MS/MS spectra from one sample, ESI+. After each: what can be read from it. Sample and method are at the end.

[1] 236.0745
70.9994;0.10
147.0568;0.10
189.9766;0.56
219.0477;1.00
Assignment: Best ion formula, uncertain: C12H14NO2S+. Confidence 0.52. Elutes at 569 s.
Assigned peaks: 219.0477: C12H11O2S+ (NH3 lost)

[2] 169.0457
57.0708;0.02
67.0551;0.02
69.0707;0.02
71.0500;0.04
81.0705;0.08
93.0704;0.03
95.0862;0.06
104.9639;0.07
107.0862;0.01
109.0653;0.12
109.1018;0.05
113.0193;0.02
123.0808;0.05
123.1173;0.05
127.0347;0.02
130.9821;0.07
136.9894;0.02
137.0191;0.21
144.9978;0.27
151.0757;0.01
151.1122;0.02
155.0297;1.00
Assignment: Mass differences fit CH4O to 137.0191. Small ions: 81.0705 C6H9+. Elutes at 567 s.

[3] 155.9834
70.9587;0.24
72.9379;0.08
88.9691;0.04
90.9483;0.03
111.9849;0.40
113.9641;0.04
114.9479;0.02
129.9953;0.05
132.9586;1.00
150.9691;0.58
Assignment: Likely inorganic or metal-containing ion. Confidence 0.80. Elutes at 566 s.

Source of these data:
Mass spectrometer: Q Exactive
Run type: blank
Title: Tiny Earth JGI strains Batch 1
